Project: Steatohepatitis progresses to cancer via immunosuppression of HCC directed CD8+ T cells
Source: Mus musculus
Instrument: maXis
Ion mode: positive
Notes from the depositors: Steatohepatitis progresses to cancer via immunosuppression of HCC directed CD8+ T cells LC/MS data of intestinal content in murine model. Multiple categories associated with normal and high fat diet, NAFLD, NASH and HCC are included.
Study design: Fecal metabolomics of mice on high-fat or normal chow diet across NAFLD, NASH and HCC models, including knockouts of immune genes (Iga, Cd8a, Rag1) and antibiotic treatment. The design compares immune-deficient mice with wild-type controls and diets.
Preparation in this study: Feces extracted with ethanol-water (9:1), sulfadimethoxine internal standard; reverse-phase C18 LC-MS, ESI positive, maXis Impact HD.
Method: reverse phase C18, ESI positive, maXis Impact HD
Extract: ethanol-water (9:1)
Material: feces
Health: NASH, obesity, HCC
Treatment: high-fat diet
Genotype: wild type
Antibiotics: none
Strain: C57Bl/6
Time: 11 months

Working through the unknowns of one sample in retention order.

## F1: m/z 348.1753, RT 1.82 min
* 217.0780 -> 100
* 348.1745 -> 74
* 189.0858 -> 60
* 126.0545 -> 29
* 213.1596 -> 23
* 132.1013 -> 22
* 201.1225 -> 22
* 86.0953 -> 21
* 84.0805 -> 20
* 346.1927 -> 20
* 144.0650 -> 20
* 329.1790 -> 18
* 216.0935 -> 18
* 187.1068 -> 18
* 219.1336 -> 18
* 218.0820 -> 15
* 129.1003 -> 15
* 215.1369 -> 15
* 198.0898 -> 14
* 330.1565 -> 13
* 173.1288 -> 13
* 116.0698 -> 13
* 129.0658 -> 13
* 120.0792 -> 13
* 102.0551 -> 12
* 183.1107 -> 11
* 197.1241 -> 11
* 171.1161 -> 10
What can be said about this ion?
Ion C14H26N3O7+, likely [M+H]+ of C14H25N3O7; structure open.
Fragment ions: 84.0805 = C5H10N+; 86.0953 = C5H12N+; 102.0551 = C4H8NO2+; 116.0698 = C5H10NO2+; 120.0792 = C8H10N+; 126.0545 = C6H8NO2+; 129.0658 = C5H9N2O2+; 129.1003 = C6H13N2O+; 132.1013 = C6H14NO2+; 144.0650 = C6H10NO3+; 171.1161 = C13H15+; 173.1288 = C8H17N2O2+; 183.1107 = C9H15N2O2+; 187.1068 = C8H15N2O3+; 189.0858 = C7H13N2O4+; 198.0898 = C13H12NO+; 201.1225 = C9H17N2O3+; 213.1596 = C11H21N2O2+; 215.1369 = C10H19N2O3+; 219.1336 = C9H19N2O4+; 348.1745 = C14H26N3O7+ (precursor)

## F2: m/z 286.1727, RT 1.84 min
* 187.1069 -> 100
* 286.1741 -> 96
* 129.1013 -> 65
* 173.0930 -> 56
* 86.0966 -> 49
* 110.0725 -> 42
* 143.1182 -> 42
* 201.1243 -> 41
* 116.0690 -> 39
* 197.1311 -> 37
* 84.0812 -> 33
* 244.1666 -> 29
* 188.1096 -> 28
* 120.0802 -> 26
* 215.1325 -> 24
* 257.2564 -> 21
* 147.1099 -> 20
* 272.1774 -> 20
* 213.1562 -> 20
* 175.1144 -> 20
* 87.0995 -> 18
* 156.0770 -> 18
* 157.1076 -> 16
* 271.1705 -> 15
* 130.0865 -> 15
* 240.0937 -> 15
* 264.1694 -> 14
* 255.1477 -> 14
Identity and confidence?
Ion C13H24N3O4+, likely [M+H]+ of C13H23N3O4; structure open. A better scan would help confirm this.
Fragment ions: 84.0812 = C5H10N+; 86.0966 = C5H12N+; 116.0690 = C5H10NO2+; 120.0802 = C8H10N+; 129.1013 = C6H13N2O+; 130.0865 = C6H12NO2+; 143.1182 = C7H15N2O+; 156.0770 = C6H10N3O2+; 187.1069 = C8H15N2O3+ loss of C5H9NO; 286.1741 = C13H24N3O4+ (precursor)

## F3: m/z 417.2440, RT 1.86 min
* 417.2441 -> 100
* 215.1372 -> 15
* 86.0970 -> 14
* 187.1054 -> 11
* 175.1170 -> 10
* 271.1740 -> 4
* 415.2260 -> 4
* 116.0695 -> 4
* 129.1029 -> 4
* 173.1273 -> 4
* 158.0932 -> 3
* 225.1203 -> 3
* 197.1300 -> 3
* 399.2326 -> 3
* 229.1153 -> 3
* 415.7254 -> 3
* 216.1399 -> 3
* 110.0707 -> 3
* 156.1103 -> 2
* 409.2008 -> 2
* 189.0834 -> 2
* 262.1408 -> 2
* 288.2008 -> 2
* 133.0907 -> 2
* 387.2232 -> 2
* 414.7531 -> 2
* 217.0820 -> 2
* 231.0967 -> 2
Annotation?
Ion C17H33N6O6+, likely [M+H]+ of C17H32N6O6; structure open.
Possible structures for C17H32N6O6 [M+H]+ (probability): glutamylleucylarginine, CC(C)CC(NC(=O)C(N)CCC(=O)O)C(=O)NC(CCCN=C(N)N)C(=O)O: 8%; CC(C)CC(NC(=O)CCC(N)C(=O)O)C(=O)NC(CCCN=C(N)N)C(=O)O: 4%; CC(=O)OCC(N)C(=O)NC(CC(C)C)C(=O)NC(CCCN=C(N)N)C(=O)O (in silico): 3%; none of these: 85%
Fragment ions: 86.0970 = C5H12N+; 110.0707 = C5H8N3+; 116.0695 = C5H10NO2+; 129.1029 = C6H13N2O+; 173.1273 = C8H17N2O2+; 175.1170 = C6H15N4O2+; 215.1372 = C10H19N2O3+; 231.0967 = C9H15N2O5+; 271.1740 = C12H23N4O3+; 288.2008 = C12H26N5O3+; 399.2326 = C17H31N6O5+ loss of H2O; 417.2441 = C17H33N6O6+ (precursor)

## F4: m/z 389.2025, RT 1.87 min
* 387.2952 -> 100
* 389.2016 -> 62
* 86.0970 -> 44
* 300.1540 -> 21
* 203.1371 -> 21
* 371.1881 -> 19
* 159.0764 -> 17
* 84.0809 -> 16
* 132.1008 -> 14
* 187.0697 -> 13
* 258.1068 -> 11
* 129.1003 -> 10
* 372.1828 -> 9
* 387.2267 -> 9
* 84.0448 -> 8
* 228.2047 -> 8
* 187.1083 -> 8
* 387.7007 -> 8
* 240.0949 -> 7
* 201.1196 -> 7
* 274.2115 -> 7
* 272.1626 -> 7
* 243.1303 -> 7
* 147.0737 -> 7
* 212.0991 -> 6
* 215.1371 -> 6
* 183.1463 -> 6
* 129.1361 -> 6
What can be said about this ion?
Ion C16H29N4O7+, likely [M+H]+ of C16H28N4O7; structure open.
Fragment ions: 84.0448 = C4H6NO+; 84.0809 = C5H10N+; 86.0970 = C5H12N+; 129.1003 = C6H13N2O+; 132.1008 = C6H14NO2+; 159.0764 = C6H11N2O3+; 187.0697 = C7H11N2O4+; 187.1083 = C8H15N2O3+; 203.1371 = C9H19N2O3+; 215.1371 = C10H19N2O3+; 228.2047 = C12H26N3O+; 240.0949 = C10H14N3O4+; 243.1303 = C6H19N4O6+; 258.1068 = C10H16N3O5+; 274.2115 = C13H28N3O3+; 300.1540 = C13H22N3O5+ loss of C3H7NO2; 371.1881 = C16H27N4O6+ loss of H2O; 389.2016 = C16H29N4O7+ (precursor)

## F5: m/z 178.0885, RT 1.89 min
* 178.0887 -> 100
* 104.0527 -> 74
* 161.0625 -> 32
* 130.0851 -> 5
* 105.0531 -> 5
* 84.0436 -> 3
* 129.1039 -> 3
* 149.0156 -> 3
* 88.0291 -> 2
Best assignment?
Tentatively Methionine ethyl ester, CCOC(=O)C(N)CCSC (C7H15NO2S, [M+H]+). Class: Carboxylic acids and derivatives.
Possible structures for C7H15NO2S [M+H]+ (probability): Methionine ethyl ester, CCOC(=O)C(N)CCSC: 69%; none of these: 31%
Fragment ions: 84.0436 = C4H6NO+ loss of C3H10OS; 104.0527 = C4H10NS+ loss of C3H6O2; 130.0851 = C6H12NO2+ loss of CH4S; 161.0625 = C7H13O2S+ loss of NH3; 178.0887 = C7H16NO2S+ (precursor)

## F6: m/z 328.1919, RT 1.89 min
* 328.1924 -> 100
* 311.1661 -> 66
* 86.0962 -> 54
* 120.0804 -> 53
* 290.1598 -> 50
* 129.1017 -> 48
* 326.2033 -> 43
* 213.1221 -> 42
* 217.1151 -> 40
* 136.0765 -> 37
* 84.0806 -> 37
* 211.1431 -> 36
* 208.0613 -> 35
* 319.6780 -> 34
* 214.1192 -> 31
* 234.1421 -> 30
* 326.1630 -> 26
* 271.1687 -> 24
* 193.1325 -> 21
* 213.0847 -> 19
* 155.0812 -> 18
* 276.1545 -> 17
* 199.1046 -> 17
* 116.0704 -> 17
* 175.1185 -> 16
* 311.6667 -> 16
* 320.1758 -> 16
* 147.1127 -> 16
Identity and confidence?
Precursor loses NH3 to 311.1661. By mass alone: 120.0804 C8H10N+, 116.0704 C5H10NO2+, 86.0962 C5H12N+, 84.0806 C5H10N+. Often a marker: 120.0804 (phenylalanine immonium), 86.0962 (leucine or isoleucine immonium), 84.0806 (lysine or pipecolate immonium); isomers are possible. No formula scored well. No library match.

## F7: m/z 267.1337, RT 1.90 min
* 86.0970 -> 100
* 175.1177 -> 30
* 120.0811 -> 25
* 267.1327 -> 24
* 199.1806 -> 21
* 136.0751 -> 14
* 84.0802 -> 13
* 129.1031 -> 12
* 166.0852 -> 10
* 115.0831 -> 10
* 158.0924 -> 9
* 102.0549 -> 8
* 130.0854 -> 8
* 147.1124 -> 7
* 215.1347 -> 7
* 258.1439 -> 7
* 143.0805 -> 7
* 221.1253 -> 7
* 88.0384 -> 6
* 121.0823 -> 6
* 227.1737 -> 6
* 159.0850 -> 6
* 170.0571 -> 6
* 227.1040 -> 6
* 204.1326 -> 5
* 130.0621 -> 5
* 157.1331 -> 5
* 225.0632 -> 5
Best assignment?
Tentatively H-Thr-Phe-OH, CC(O)C(N)C(=O)NC(Cc1ccccc1)C(=O)O or a related isomer (C13H18N2O4, [M+H]+). A better scan would help confirm this.
Possible structures for C13H18N2O4 [M+H]+ (probability): H-Thr-Phe-OH, CC(O)C(N)C(=O)NC(Cc1ccccc1)C(=O)O: 32%; COCC(N)C(=O)NC(Cc1ccccc1)C(=O)O: 3%; none of these: 65%
Fragment ions: 84.0802 = C5H10N+; 86.0970 = C5H12N+; 88.0384 = C3H6NO2+; 102.0549 = C4H8NO2+; 120.0811 = C8H10N+; 129.1031 = C6H13N2O+; 130.0854 = C6H12NO2+; 136.0751 = C8H10NO+; 143.0805 = C6H11N2O2+; 147.1124 = C6H15N2O2+; 166.0852 = C9H12NO2+; 221.1253 = C12H17N2O2+ loss of CH2O2; 267.1327 = C13H19N2O4+ (precursor)

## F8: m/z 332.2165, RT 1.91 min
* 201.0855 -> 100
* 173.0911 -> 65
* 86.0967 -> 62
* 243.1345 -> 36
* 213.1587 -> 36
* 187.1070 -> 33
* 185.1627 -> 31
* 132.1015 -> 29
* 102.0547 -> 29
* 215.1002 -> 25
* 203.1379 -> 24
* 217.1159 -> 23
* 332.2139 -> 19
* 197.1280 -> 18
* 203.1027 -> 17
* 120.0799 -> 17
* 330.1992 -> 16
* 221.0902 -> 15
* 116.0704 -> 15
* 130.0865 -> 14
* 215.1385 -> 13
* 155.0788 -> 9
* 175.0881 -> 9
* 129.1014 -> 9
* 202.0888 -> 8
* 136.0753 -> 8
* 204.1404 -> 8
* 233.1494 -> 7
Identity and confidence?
Ion C15H30N3O5+, likely [M+H]+ of C15H29N3O5; structure open.
Fragment ions: 86.0967 = C5H12N+; 102.0547 = C4H8NO2+; 116.0704 = C5H10NO2+; 120.0799 = C8H10N+; 129.1014 = C6H13N2O+; 130.0865 = C6H12NO2+; 132.1015 = C6H14NO2+; 136.0753 = C8H10NO+; 173.0911 = C7H13N2O3+; 185.1627 = C10H21N2O+; 187.1070 = C8H15N2O3+; 197.1280 = C10H17N2O2+; 201.0855 = C8H13N2O4+; 203.1027 = C8H15N2O4+; 203.1379 = C9H19N2O3+; 213.1587 = C11H21N2O2+; 215.1002 = C9H15N2O4+; 215.1385 = C10H19N2O3+; 217.1159 = C9H17N2O4+; 233.1494 = C10H21N2O4+ loss of C5H9NO; 243.1345 = C11H19N2O4+ loss of C4H11NO; 332.2139 = C15H30N3O5+ (precursor)

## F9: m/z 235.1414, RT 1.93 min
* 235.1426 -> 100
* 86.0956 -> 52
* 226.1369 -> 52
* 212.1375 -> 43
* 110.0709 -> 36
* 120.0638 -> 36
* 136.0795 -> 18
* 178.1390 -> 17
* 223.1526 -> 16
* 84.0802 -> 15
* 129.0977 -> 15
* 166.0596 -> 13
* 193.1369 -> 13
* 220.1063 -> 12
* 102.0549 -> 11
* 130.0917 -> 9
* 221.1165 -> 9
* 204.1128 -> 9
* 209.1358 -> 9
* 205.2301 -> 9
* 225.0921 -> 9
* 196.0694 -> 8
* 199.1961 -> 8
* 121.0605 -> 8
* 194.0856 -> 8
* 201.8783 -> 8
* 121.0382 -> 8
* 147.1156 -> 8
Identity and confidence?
By mass alone: 102.0549 C4H8NO2+, 86.0956 C5H12N+, 84.0802 C5H10N+. Often a marker: 86.0956 (leucine or isoleucine immonium), 84.0802 (lysine or pipecolate immonium); isomers are possible. No formula scored well. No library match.

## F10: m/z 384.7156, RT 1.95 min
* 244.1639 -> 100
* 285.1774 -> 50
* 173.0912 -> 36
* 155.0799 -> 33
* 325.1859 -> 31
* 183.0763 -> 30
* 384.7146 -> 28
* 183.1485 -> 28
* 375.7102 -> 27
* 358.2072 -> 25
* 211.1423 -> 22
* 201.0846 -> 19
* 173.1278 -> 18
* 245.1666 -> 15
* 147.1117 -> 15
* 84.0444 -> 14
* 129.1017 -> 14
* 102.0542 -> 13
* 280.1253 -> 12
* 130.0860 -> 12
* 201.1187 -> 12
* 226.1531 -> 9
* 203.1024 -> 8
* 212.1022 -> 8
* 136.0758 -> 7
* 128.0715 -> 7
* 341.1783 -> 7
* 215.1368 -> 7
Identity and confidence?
By mass alone: 102.0542 C4H8NO2+, 84.0444 C4H6NO+. No formula scored well. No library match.

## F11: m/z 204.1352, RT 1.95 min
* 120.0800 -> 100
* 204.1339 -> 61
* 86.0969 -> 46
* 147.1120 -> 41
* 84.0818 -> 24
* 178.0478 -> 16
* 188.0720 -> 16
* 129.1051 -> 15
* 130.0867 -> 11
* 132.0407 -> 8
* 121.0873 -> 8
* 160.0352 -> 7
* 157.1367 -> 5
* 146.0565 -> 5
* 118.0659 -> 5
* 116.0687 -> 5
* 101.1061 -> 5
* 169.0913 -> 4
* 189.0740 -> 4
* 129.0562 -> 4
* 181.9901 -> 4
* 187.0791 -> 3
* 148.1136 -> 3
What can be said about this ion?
By mass alone: 130.0867 C6H12NO2+, 86.0969 C5H12N+, 84.0818 C5H10N+. Often a marker: 86.0969 (leucine or isoleucine immonium), 84.0818 (lysine or pipecolate immonium); isomers are possible. No formula scored well. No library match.

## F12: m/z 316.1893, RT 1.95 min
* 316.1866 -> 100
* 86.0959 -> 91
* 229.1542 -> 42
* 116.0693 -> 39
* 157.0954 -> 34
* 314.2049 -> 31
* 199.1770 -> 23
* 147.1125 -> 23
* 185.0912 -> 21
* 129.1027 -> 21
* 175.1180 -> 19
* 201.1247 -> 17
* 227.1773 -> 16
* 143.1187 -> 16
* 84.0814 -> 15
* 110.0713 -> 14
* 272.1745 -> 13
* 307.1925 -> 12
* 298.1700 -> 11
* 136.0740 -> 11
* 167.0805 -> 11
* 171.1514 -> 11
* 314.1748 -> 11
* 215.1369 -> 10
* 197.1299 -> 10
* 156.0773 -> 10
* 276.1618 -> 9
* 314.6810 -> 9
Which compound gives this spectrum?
By mass alone: 143.1187 C7H15N2O+, 129.1027 C6H13N2O+, 116.0693 C5H10NO2+, 86.0959 C5H12N+, 84.0814 C5H10N+. Often a marker: 86.0959 (leucine or isoleucine immonium), 84.0814 (lysine or pipecolate immonium); isomers are possible. No formula scored well. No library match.

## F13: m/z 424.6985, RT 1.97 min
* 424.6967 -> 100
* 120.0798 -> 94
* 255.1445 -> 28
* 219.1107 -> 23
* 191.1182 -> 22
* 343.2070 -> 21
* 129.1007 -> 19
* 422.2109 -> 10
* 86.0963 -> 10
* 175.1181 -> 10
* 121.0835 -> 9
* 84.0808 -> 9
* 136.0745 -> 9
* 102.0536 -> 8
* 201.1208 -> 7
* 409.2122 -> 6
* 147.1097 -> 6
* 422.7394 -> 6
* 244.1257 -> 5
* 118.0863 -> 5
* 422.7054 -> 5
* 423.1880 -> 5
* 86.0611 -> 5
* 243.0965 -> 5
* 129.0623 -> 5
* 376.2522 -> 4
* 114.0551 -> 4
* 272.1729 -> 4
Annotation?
By mass alone: 118.0863 C5H12NO2+, 102.0536 C4H8NO2+, 86.0963 C5H12N+, 84.0808 C5H10N+. No formula scored well. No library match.

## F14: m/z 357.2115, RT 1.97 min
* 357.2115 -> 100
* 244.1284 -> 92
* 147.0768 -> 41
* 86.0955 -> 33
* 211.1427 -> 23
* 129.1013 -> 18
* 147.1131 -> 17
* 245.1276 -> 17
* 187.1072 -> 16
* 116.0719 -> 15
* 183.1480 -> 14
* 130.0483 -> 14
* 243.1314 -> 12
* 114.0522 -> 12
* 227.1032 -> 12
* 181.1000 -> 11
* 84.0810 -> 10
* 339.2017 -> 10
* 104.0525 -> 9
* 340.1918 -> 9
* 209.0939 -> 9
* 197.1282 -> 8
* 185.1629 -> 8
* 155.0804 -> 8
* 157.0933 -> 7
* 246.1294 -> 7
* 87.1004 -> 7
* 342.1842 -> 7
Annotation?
Best ion formula, uncertain: C16H29N4O5+.
Possible structures for C16H28N4O5 [M+H]+ (probability): Leu-Pro-Gln, CC(C)CC(N)C(=O)N1CCCC1C(=O)NC(CCC(N)=O)C(=O)O: 7%; Ile-Pro-Gln, CCC(C)C(N)C(=O)N1CCCC1C(=O)NC(CCC(N)=O)C(=O)O: 5%; Ile-Gln-Pro, CCC(C)C(N)C(=O)NC(CCC(N)=O)C(=O)N1CCCC1C(=O)O: 4%; none of these: 84%
Fragment ions: 84.0810 = C5H10N+; 86.0955 = C5H12N+; 129.1013 = C6H13N2O+; 130.0483 = C5H8NO3+; 147.0768 = C5H11N2O3+; 147.1131 = C6H15N2O2+; 155.0804 = C7H11N2O2+; 181.1000 = C14H13+; 183.1480 = C10H19N2O+; 185.1629 = C10H21N2O+; 187.1072 = C8H15N2O3+; 197.1282 = C10H17N2O2+; 211.1427 = C11H19N2O2+; 227.1032 = C10H15N2O4+; 243.1314 = C11H19N2O4+; 244.1284 = C10H18N3O4+; 245.1276 = C14H17N2O2+; 339.2017 = C16H27N4O4+ loss of H2O; 357.2115 = C16H29N4O5+ (precursor)

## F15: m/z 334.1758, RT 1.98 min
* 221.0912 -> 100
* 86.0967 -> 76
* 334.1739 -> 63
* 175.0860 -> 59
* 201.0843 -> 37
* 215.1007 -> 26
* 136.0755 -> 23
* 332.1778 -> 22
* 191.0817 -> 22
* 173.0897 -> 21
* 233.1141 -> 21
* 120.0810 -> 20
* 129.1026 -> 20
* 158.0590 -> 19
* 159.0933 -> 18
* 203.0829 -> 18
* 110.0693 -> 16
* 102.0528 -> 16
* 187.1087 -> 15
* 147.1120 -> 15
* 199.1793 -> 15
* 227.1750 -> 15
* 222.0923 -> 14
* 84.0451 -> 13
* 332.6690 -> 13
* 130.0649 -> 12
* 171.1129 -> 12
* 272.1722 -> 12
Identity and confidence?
Ion C17H24N3O4+, likely [M+H]+ of C17H23N3O4; structure open. A better scan would help confirm this.
Fragment ions: 84.0451 = C4H6NO+; 86.0967 = C5H12N+; 110.0693 = C5H8N3+; 120.0810 = C8H10N+; 129.1026 = C6H13N2O+; 130.0649 = C9H8N+; 136.0755 = C8H10NO+; 147.1120 = C6H15N2O2+; 158.0590 = C10H8NO+; 171.1129 = C8H15N2O2+; 173.0897 = C7H13N2O3+; 175.0860 = C10H11N2O+; 191.0817 = C10H11N2O2+; 201.0843 = C8H13N2O4+; 203.0829 = C16H11+; 215.1007 = C9H15N2O4+; 221.0912 = C11H13N2O3+; 334.1739 = C17H24N3O4+ (precursor)

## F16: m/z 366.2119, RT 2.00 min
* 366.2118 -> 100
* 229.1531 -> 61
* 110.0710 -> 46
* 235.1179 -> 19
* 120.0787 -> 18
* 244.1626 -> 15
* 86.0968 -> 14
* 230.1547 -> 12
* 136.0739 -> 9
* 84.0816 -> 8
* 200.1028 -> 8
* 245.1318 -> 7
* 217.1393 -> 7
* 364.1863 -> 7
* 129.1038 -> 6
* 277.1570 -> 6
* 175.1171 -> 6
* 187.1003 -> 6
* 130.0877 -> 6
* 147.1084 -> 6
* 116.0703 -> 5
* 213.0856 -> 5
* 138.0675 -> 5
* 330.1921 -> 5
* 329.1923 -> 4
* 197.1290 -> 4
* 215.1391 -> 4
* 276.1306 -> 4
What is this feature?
Ion C17H28N5O4+, likely [M+H]+ of C17H27N5O4; structure open. A better scan would help confirm this.
Possible structures for C17H27N5O4 [M+H]+ (probability): CCC(C)C(NC(=O)C1CCCN1C(=O)C(N)Cc1cnc[nH]1)C(=O)O: 6%; CC(C)CC(NC(=O)C1CCCN1C(=O)C(N)Cc1cnc[nH]1)C(=O)O: 4%; none of these: 90%
Fragment ions: 84.0816 = C5H10N+; 86.0968 = C5H12N+; 110.0710 = C5H8N3+; 116.0703 = C5H10NO2+; 175.1171 = C6H15N4O2+; 197.1290 = C10H17N2O2+; 200.1028 = C8H14N3O3+; 213.0856 = C9H13N2O4+; 215.1391 = C10H19N2O3+; 229.1531 = C11H21N2O3+; 235.1179 = C11H15N4O2+; 244.1626 = C11H22N3O3+; 276.1306 = C14H18N3O3+ loss of C3H10N2O; 330.1921 = C17H24N5O2+ loss of 2 H2O; 366.2118 = C17H28N5O4+ (precursor)

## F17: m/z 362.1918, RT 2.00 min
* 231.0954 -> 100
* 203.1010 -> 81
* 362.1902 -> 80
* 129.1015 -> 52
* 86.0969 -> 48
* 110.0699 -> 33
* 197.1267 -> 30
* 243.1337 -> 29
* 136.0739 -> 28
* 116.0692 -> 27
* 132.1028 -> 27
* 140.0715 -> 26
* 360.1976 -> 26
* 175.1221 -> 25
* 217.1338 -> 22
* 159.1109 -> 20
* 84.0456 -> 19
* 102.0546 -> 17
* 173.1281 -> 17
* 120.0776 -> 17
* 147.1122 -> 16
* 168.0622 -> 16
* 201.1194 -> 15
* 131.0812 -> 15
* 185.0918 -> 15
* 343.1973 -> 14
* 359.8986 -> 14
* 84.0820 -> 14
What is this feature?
Ion C15H28N3O7+, likely [M+H]+ of C15H27N3O7; structure open. A better scan would help confirm this.
Fragment ions: 86.0969 = C5H12N+; 102.0546 = C4H8NO2+; 110.0699 = C5H8N3+; 116.0692 = C5H10NO2+; 129.1015 = C6H13N2O+; 131.0812 = C5H11N2O2+; 132.1028 = C6H14NO2+; 136.0739 = C8H10NO+; 147.1122 = C6H15N2O2+; 159.1109 = C7H15N2O2+; 173.1281 = C8H17N2O2+; 175.1221 = C11H15N2+; 185.0918 = C8H13N2O3+; 197.1267 = C10H17N2O2+; 203.1010 = C8H15N2O4+; 217.1338 = C13H17N2O+; 231.0954 = C9H15N2O5+; 243.1337 = C11H19N2O4+; 362.1902 = C15H28N3O7+ (precursor)

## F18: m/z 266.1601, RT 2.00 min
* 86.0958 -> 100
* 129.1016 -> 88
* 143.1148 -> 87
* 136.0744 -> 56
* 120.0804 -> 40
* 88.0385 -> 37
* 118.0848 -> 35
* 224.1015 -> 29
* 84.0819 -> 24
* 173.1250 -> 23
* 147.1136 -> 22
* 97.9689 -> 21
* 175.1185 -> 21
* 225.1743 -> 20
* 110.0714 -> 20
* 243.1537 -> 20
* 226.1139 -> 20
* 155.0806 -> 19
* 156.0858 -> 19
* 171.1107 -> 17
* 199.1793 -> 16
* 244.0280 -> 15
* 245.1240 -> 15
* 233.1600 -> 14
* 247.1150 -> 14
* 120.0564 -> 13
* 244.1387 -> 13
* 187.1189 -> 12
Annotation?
Precursor loses C6H12O6 to 86.0958. By mass alone: 120.0804 C8H10N+, 118.0848 C5H12NO2+, 88.0385 C3H6NO2+, 86.0958 C5H12N+, 84.0819 C5H10N+. Often a marker: 120.0804 (phenylalanine immonium), 86.0958 (leucine or isoleucine immonium), 84.0819 (lysine or pipecolate immonium); isomers are possible. No formula scored well. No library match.

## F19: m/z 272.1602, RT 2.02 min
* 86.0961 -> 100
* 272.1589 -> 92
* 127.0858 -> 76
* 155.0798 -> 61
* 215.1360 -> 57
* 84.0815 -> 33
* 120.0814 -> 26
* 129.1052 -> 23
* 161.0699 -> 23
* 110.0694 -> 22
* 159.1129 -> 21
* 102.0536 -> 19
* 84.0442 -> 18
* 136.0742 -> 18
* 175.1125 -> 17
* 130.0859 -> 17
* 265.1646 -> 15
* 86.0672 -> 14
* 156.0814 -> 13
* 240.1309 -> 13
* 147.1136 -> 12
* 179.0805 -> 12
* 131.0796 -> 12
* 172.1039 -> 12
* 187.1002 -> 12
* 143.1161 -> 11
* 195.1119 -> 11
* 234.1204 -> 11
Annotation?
Precursor loses C5H7NO3 to 143.1161. By mass alone: 131.0796 C5H11N2O2+, 102.0536 C4H8NO2+, 86.0961 C5H12N+, 84.0815 C5H10N+, 84.0442 C4H6NO+. Often a marker: 86.0961 (leucine or isoleucine immonium), 84.0815 (lysine or pipecolate immonium), 84.0442 (glutamate or glutamine fragment); isomers are possible. Tentative formulas, best first: C12H22N3O4+, score 0.41. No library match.
